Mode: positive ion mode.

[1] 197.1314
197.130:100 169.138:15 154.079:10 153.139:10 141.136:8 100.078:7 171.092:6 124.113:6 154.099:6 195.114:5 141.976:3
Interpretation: Unknown. It comes off at 8.4 min.

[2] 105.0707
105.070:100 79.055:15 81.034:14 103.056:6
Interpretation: Best ion formula, uncertain: C8H9+. It comes off at 4.3 min.

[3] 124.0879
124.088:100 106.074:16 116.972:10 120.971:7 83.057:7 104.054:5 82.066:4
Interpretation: The ion is C6H10N3+. This scan alone may not settle the call. It comes off at 12.0 min.

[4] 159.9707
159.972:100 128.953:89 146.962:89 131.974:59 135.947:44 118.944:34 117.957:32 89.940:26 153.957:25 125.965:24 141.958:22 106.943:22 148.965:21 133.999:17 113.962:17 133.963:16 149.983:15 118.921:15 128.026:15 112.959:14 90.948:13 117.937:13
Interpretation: Likely inorganic or metal-containing ion. This scan alone may not settle the call. It comes off at 10.1 min.

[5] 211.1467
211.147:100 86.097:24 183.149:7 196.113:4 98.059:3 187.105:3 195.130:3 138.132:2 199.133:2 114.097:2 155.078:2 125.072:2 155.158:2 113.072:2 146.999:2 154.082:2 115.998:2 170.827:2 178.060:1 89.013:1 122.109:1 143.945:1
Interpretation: Low-mass fragments fit 125.072 C6H9N2O+, 113.072 C5H9N2O+. It comes off at 3.8 min.

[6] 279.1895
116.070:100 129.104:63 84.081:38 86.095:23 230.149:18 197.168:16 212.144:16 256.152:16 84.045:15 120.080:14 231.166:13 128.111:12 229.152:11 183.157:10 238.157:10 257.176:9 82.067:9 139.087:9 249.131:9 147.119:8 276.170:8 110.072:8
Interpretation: Low-mass fragments fit 116.070 C5H10NO2+, 86.095 C5H12N+, 84.081 C5H10N+. It comes off at 2.0 min.

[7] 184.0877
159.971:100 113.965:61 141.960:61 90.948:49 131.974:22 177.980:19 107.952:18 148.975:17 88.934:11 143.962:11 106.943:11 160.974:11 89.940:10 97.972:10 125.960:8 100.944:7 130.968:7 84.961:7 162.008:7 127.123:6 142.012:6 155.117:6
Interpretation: Likely inorganic or metal-containing ion. It comes off at 12.8 min.

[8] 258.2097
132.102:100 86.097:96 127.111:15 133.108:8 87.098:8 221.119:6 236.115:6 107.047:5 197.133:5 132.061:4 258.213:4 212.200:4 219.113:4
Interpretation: Best ion formula, uncertain: C14H28NO3+. It comes off at 3.8 min.
Assigned peaks: 212.200 C13H26NO+; 132.102 C6H14NO2+; 127.111 C8H15O+; 86.097 C5H12N+

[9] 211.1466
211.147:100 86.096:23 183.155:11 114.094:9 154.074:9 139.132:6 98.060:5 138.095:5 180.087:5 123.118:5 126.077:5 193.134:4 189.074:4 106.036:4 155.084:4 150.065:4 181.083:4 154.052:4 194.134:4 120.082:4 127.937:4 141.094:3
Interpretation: Losses from the precursor: C4H8 to 155.084, C3H9NO2 to 120.082. Low-mass fragments fit 123.118 C9H15+. It comes off at 5.5 min.

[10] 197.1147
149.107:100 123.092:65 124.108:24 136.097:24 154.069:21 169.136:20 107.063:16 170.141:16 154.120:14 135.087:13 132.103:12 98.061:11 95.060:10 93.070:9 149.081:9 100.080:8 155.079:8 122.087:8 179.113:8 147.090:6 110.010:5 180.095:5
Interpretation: Low-mass fragments fit 123.092 C7H11N2+. It comes off at 3.1 min.

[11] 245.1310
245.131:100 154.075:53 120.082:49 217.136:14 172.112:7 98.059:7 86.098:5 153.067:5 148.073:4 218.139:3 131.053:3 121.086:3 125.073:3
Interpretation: Losses from the precursor: CO to 217.136. Low-mass fragments fit 172.112 C12H14N+. It comes off at 2.6 min.

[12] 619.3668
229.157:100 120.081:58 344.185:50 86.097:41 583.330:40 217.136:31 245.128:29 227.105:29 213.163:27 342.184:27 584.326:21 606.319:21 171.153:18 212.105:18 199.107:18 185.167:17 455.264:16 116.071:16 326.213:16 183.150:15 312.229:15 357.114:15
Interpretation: Losses from the precursor: H2O + NH3 to 584.326. Low-mass fragments fit 116.071 C5H10NO2+, 86.097 C5H12N+. It comes off at 2.9 min.

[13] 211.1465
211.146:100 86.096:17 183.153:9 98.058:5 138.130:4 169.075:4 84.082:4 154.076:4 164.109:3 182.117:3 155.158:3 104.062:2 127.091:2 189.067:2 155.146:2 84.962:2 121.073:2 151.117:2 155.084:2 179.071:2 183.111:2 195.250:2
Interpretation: Losses from the precursor: C4H8 to 155.084. Low-mass fragments fit 84.082 C5H10N+. It comes off at 3.2 min.

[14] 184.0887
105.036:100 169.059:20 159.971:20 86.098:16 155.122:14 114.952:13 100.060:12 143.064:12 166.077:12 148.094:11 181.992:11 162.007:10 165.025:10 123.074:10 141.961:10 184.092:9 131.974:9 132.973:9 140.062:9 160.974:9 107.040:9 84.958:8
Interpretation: Losses from the precursor: H2O to 166.077. It comes off at 3.9 min.

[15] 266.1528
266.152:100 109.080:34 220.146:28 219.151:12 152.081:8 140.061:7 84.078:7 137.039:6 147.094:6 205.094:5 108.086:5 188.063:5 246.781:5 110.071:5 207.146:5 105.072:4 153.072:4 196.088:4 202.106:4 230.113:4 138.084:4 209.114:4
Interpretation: Losses from the precursor: CH2O2 to 220.146. It comes off at 3.0 min.

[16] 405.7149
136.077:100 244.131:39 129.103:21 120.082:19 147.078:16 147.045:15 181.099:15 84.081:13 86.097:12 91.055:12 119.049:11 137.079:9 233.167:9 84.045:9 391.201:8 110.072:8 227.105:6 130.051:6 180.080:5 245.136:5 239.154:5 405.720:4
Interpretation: Low-mass fragments fit 91.055 C7H7+, 86.097 C5H12N+, 84.081 C5H10N+, 84.045 C4H6NO+. It comes off at 2.2 min.

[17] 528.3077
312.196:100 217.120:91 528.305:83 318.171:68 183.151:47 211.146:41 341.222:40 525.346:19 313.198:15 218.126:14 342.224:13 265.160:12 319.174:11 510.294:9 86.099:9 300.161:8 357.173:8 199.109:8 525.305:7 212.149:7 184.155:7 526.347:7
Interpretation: Ion C24H42N5O8+, likely [M+H]+ of C24H41N5O8; structure open. It comes off at 1.6 min.
Assigned peaks: 528.305 C24H42N5O8+ precursor; 510.294 C24H40N5O7+; 357.173 C15H25N4O6+; 341.222 C21H29N2O2+; 318.171 C18H24NO4+; 300.161 C11H26NO8+; 265.160 C19H21O+; 211.146 C16H19+; 199.109 C9H15N2O3+
Chance of each structure for C24H41N5O8 [M+H]+: 0.08 CCC(C)C(NC(=O)C1CCCN1)C(=O)NC(C(=O)N1CCCC1C(=O)NC(C(=O)O)C(C)O)C(C)O (in silico); 0.05 CC(C)CC(NC(=O)C1CCCN1)C(=O)NC(C(=O)N1CCCC1C(=O)NC(C(=O)O)C(C)O)C(C)O (in silico); 0.87 other

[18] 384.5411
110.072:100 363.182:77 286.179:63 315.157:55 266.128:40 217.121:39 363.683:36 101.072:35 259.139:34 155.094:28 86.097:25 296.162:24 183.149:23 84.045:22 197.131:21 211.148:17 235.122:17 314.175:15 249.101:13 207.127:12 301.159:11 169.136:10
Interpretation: Low-mass fragments fit 101.072 C4H9N2O+, 86.097 C5H12N+, 84.045 C4H6NO+. It comes off at 2.0 min.

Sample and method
Instrument: maXis 4G
Study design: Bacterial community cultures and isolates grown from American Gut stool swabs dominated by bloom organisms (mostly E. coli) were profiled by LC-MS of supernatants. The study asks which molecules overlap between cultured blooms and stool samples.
Run type: blank
Study: AMG Bloom Attack
Keywords: bacteria, cultures, bloom
Accession: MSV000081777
